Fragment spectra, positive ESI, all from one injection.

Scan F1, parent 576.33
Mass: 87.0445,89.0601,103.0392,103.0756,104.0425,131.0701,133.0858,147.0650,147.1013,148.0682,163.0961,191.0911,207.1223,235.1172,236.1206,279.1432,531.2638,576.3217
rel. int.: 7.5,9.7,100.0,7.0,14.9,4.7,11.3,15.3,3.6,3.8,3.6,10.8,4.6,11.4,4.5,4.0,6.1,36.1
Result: By mass alone: 103.0392 C4H7O3+, 89.0601 C4H9O2+, 87.0445 C4H7O2+. Formula: undetermined. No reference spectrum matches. It comes off at 197 s.

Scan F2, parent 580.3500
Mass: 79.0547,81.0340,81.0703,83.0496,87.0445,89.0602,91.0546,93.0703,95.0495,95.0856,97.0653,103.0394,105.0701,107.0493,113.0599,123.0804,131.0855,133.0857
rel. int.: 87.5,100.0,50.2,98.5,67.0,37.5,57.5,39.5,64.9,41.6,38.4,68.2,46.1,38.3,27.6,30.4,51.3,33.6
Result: By mass alone: 131.0855 C10H11+, 105.0701 C8H9+, 103.0394 C4H7O3+, 95.0856 C7H11+, 93.0703 C7H9+, 91.0546 C7H7+, 89.0602 C4H9O2+, 87.0445 C4H7O2+, 81.0703 C6H9+, 79.0547 C6H7+. Often a marker: 91.0546 (benzyl or tropylium), 89.0602 (polyethylene glycol unit); isomers are possible. Formula: undetermined. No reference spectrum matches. It comes off at 195 s.

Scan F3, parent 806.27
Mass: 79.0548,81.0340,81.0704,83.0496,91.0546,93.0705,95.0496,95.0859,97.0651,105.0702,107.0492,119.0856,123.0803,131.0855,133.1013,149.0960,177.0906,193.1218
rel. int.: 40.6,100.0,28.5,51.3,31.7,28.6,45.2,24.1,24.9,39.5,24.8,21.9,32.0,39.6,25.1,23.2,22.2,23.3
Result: By mass alone: 133.1013 C10H13+, 131.0855 C10H11+, 119.0856 C9H11+, 105.0702 C8H9+, 95.0859 C7H11+, 93.0705 C7H9+, 91.0546 C7H7+, 81.0704 C6H9+, 79.0548 C6H7+. Often a marker: 91.0546 (benzyl or tropylium); isomers are possible. Formula: undetermined. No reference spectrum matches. It comes off at 195 s.

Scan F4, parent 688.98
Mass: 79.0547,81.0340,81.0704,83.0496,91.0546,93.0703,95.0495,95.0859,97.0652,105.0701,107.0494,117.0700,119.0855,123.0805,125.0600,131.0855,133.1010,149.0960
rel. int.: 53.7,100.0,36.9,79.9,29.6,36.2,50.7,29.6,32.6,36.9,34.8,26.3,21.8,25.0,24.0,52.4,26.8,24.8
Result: By mass alone: 133.1010 C10H13+, 131.0855 C10H11+, 119.0855 C9H11+, 117.0700 C9H9+, 105.0701 C8H9+, 95.0859 C7H11+, 93.0703 C7H9+, 91.0546 C7H7+, 81.0704 C6H9+, 79.0547 C6H7+. Often a marker: 91.0546 (benzyl or tropylium); isomers are possible. Formula: undetermined. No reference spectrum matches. It comes off at 194 s.

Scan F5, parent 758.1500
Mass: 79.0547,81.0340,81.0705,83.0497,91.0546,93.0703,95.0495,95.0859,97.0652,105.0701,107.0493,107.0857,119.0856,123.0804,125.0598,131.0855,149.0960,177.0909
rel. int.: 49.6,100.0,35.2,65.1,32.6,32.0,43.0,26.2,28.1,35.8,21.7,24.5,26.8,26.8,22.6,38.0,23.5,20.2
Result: By mass alone: 131.0855 C10H11+, 119.0856 C9H11+, 107.0857 C8H11+, 105.0701 C8H9+, 95.0859 C7H11+, 93.0703 C7H9+, 91.0546 C7H7+, 81.0705 C6H9+, 79.0547 C6H7+. Often a marker: 91.0546 (benzyl or tropylium); isomers are possible. Formula: undetermined. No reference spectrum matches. It comes off at 192 s.

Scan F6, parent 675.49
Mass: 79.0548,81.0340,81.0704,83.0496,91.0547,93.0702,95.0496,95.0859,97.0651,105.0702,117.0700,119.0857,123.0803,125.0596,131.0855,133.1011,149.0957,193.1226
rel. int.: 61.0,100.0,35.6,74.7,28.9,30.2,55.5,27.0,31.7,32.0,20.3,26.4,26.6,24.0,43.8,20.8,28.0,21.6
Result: By mass alone: 133.1011 C10H13+, 131.0855 C10H11+, 119.0857 C9H11+, 117.0700 C9H9+, 105.0702 C8H9+, 95.0859 C7H11+, 93.0702 C7H9+, 91.0547 C7H7+, 81.0704 C6H9+, 79.0548 C6H7+. Often a marker: 91.0547 (benzyl or tropylium); isomers are possible. Formula: undetermined. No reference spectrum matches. It comes off at 193 s.

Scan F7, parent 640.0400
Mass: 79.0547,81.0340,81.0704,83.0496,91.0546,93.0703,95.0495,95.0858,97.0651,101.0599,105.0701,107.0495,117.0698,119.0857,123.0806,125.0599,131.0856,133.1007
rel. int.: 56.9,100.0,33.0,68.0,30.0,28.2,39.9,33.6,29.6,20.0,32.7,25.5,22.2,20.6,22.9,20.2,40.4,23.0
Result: By mass alone: 133.1007 C10H13+, 131.0856 C10H11+, 119.0857 C9H11+, 117.0698 C9H9+, 105.0701 C8H9+, 95.0858 C7H11+, 93.0703 C7H9+, 91.0546 C7H7+, 81.0704 C6H9+, 79.0547 C6H7+. Often a marker: 91.0546 (benzyl or tropylium); isomers are possible. Formula: undetermined. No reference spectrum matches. It comes off at 191 s.

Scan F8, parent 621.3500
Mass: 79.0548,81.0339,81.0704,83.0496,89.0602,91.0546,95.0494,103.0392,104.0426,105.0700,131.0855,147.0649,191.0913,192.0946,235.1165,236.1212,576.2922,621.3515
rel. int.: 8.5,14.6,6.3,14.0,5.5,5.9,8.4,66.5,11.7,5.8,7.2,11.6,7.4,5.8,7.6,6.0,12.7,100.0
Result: By mass alone: 131.0855 C10H11+, 105.0700 C8H9+, 103.0392 C4H7O3+, 91.0546 C7H7+, 89.0602 C4H9O2+, 81.0704 C6H9+, 79.0548 C6H7+. Formula: undetermined. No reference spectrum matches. It comes off at 193 s.

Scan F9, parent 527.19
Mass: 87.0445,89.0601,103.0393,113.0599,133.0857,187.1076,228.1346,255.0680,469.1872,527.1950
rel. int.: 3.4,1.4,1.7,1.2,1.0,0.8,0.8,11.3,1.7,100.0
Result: By mass alone: 103.0393 C4H7O3+, 89.0601 C4H9O2+, 87.0445 C4H7O2+. Formula: undetermined. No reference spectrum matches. It comes off at 193 s.

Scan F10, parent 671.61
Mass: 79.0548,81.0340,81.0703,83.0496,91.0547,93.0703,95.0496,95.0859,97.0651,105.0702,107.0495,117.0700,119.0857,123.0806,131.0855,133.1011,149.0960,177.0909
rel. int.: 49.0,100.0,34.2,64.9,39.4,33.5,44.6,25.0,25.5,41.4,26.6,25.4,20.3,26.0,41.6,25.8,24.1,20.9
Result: By mass alone: 133.1011 C10H13+, 131.0855 C10H11+, 119.0857 C9H11+, 117.0700 C9H9+, 105.0702 C8H9+, 95.0859 C7H11+, 93.0703 C7H9+, 91.0547 C7H7+, 81.0703 C6H9+, 79.0548 C6H7+. Often a marker: 91.0547 (benzyl or tropylium); isomers are possible. Formula: undetermined. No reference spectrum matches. It comes off at 198 s.

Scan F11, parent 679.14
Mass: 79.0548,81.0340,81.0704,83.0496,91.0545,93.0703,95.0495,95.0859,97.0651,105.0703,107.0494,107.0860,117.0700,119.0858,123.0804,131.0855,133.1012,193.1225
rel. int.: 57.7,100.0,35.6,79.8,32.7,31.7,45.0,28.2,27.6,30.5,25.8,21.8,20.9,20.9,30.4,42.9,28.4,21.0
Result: By mass alone: 133.1012 C10H13+, 131.0855 C10H11+, 119.0858 C9H11+, 117.0700 C9H9+, 107.0860 C8H11+, 105.0703 C8H9+, 95.0859 C7H11+, 93.0703 C7H9+, 91.0545 C7H7+, 81.0704 C6H9+, 79.0548 C6H7+. Often a marker: 91.0545 (benzyl or tropylium); isomers are possible. Formula: undetermined. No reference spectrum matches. It comes off at 194 s.

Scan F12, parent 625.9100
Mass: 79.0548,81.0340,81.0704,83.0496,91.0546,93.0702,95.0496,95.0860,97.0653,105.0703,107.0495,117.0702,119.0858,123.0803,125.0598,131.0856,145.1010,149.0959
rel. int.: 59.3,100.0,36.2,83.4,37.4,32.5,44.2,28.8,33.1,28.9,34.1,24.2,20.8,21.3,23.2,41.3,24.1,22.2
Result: By mass alone: 145.1010 C11H13+, 131.0856 C10H11+, 119.0858 C9H11+, 117.0702 C9H9+, 105.0703 C8H9+, 95.0860 C7H11+, 93.0702 C7H9+, 91.0546 C7H7+, 81.0704 C6H9+, 79.0548 C6H7+. Often a marker: 91.0546 (benzyl or tropylium); isomers are possible. Formula: undetermined. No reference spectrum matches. It comes off at 197 s.

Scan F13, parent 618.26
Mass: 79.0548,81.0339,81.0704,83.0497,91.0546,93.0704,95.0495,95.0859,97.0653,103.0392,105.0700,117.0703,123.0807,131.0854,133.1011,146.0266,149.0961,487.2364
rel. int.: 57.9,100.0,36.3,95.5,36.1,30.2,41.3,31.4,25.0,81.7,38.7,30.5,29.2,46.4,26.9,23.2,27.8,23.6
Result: By mass alone: 133.1011 C10H13+, 131.0854 C10H11+, 117.0703 C9H9+, 105.0700 C8H9+, 103.0392 C4H7O3+, 95.0859 C7H11+, 93.0704 C7H9+, 91.0546 C7H7+, 83.0497 C5H7O+, 81.0704 C6H9+, 79.0548 C6H7+. Often a marker: 91.0546 (benzyl or tropylium); isomers are possible. Formula: undetermined. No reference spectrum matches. It comes off at 191 s.

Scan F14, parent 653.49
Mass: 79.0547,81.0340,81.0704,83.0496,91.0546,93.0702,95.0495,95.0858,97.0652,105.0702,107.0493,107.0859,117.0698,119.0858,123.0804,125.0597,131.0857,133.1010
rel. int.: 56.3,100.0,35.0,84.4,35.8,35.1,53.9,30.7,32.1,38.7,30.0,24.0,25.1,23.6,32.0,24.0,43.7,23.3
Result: By mass alone: 133.1010 C10H13+, 131.0857 C10H11+, 119.0858 C9H11+, 117.0698 C9H9+, 107.0859 C8H11+, 105.0702 C8H9+, 95.0858 C7H11+, 93.0702 C7H9+, 91.0546 C7H7+, 81.0704 C6H9+, 79.0547 C6H7+. Often a marker: 91.0546 (benzyl or tropylium); isomers are possible. Formula: undetermined. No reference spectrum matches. It comes off at 195 s.

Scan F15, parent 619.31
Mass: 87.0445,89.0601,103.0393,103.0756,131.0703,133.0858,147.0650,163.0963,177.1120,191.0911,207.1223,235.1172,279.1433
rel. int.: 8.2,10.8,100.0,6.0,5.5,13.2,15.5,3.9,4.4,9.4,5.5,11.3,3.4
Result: By mass alone: 103.0393 C4H7O3+, 89.0601 C4H9O2+, 87.0445 C4H7O2+. Formula: undetermined. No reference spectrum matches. It comes off at 196 s.

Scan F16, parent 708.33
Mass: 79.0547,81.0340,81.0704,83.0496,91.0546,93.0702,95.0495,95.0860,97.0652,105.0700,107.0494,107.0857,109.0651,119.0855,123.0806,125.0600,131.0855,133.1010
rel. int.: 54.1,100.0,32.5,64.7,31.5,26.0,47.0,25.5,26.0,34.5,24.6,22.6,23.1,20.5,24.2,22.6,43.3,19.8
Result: By mass alone: 133.1010 C10H13+, 131.0855 C10H11+, 119.0855 C9H11+, 107.0857 C8H11+, 105.0700 C8H9+, 95.0860 C7H11+, 93.0702 C7H9+, 91.0546 C7H7+, 81.0704 C6H9+, 79.0547 C6H7+. Often a marker: 91.0546 (benzyl or tropylium); isomers are possible. Formula: undetermined. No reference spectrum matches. It comes off at 197 s.

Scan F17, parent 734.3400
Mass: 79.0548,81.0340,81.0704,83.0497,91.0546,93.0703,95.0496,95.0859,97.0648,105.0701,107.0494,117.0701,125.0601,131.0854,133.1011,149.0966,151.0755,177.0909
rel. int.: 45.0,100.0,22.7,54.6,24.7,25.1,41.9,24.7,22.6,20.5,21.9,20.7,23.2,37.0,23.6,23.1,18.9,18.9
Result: By mass alone: 133.1011 C10H13+, 131.0854 C10H11+, 117.0701 C9H9+, 105.0701 C8H9+, 95.0859 C7H11+, 93.0703 C7H9+, 91.0546 C7H7+, 83.0497 C5H7O+, 81.0704 C6H9+, 79.0548 C6H7+. Often a marker: 91.0546 (benzyl or tropylium); isomers are possible. Formula: undetermined. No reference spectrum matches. It comes off at 194 s.

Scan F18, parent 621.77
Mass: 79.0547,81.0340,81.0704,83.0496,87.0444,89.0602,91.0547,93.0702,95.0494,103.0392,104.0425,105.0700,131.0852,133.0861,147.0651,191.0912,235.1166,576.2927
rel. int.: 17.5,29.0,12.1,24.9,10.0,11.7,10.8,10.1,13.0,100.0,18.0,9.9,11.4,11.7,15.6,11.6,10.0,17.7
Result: By mass alone: 131.0852 C10H11+, 105.0700 C8H9+, 103.0392 C4H7O3+, 93.0702 C7H9+, 91.0547 C7H7+, 89.0602 C4H9O2+, 87.0444 C4H7O2+, 81.0704 C6H9+, 79.0547 C6H7+. Formula: undetermined. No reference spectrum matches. It comes off at 193 s.

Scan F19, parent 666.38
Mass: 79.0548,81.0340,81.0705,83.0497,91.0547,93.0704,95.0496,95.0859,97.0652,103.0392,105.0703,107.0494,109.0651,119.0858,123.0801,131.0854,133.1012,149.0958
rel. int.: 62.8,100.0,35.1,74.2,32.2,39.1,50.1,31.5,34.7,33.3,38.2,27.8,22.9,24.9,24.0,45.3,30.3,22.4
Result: By mass alone: 133.1012 C10H13+, 131.0854 C10H11+, 119.0858 C9H11+, 105.0703 C8H9+, 103.0392 C4H7O3+, 95.0859 C7H11+, 93.0704 C7H9+, 91.0547 C7H7+, 81.0705 C6H9+, 79.0548 C6H7+. Often a marker: 91.0547 (benzyl or tropylium); isomers are possible. Formula: undetermined. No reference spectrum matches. It comes off at 196 s.

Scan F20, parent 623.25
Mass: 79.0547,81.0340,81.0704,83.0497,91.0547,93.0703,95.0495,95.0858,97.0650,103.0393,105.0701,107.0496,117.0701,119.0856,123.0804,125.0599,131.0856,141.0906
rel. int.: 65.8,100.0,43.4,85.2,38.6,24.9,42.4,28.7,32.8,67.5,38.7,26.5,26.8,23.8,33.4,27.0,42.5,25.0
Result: By mass alone: 131.0856 C10H11+, 119.0856 C9H11+, 117.0701 C9H9+, 105.0701 C8H9+, 103.0393 C4H7O3+, 95.0858 C7H11+, 93.0703 C7H9+, 91.0547 C7H7+, 81.0704 C6H9+, 79.0547 C6H7+. Often a marker: 91.0547 (benzyl or tropylium); isomers are possible. Formula: undetermined. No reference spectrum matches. It comes off at 196 s.

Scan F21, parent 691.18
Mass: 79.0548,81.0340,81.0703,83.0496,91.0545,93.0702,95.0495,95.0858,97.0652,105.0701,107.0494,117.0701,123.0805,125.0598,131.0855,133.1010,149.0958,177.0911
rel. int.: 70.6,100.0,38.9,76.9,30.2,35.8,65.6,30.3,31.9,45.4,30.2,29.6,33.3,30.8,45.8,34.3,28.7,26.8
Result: By mass alone: 133.1010 C10H13+, 131.0855 C10H11+, 117.0701 C9H9+, 105.0701 C8H9+, 95.0858 C7H11+, 93.0702 C7H9+, 91.0545 C7H7+, 81.0703 C6H9+, 79.0548 C6H7+. Often a marker: 91.0545 (benzyl or tropylium); isomers are possible. Formula: undetermined. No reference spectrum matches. It comes off at 195 s.

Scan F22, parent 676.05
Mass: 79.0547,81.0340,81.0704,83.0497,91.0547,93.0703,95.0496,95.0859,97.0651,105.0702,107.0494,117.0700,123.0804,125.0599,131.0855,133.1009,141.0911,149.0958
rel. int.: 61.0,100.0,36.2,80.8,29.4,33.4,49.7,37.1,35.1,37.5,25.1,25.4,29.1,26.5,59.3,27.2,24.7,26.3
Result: By mass alone: 133.1009 C10H13+, 131.0855 C10H11+, 117.0700 C9H9+, 105.0702 C8H9+, 95.0859 C7H11+, 93.0703 C7H9+, 91.0547 C7H7+, 81.0704 C6H9+, 79.0547 C6H7+. Often a marker: 91.0547 (benzyl or tropylium); isomers are possible. Formula: undetermined. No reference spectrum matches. It comes off at 194 s.

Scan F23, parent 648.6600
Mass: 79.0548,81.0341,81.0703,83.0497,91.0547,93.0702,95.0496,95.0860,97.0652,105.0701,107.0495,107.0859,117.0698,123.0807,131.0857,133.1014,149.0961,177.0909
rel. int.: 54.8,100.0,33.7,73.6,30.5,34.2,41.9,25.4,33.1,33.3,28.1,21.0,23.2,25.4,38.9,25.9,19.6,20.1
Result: By mass alone: 133.1014 C10H13+, 131.0857 C10H11+, 117.0698 C9H9+, 107.0859 C8H11+, 105.0701 C8H9+, 95.0860 C7H11+, 93.0702 C7H9+, 91.0547 C7H7+, 81.0703 C6H9+, 81.0341 C5H5O+, 79.0548 C6H7+. Often a marker: 91.0547 (benzyl or tropylium); isomers are possible. Formula: undetermined. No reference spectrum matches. It comes off at 191 s.

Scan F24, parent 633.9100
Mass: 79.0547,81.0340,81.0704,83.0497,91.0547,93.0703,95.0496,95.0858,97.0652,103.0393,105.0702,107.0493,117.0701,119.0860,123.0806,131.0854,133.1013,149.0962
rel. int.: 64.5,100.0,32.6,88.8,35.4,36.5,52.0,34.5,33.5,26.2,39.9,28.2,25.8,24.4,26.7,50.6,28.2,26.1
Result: By mass alone: 133.1013 C10H13+, 131.0854 C10H11+, 119.0860 C9H11+, 117.0701 C9H9+, 105.0702 C8H9+, 103.0393 C4H7O3+, 95.0858 C7H11+, 93.0703 C7H9+, 91.0547 C7H7+, 81.0704 C6H9+, 79.0547 C6H7+. Often a marker: 91.0547 (benzyl or tropylium); isomers are possible. Formula: undetermined. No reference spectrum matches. It comes off at 196 s.

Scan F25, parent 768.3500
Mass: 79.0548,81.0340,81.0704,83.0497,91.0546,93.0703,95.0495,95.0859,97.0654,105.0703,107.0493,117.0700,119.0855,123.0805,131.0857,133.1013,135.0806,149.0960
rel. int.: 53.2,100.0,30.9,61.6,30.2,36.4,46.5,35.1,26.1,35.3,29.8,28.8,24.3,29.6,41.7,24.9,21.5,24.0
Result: By mass alone: 133.1013 C10H13+, 131.0857 C10H11+, 119.0855 C9H11+, 117.0700 C9H9+, 105.0703 C8H9+, 97.0654 C6H9O+, 95.0859 C7H11+, 93.0703 C7H9+, 91.0546 C7H7+, 81.0704 C6H9+, 79.0548 C6H7+. Often a marker: 91.0546 (benzyl or tropylium); isomers are possible. Formula: undetermined. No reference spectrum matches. It comes off at 198 s.

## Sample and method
Organism or sample type: Homo sapiens
Instrument: Q Exactive
Method: Q Exactive
Material: feces
Title: AMG SeedGrant
Keywords: fecal, American gut, uk gut
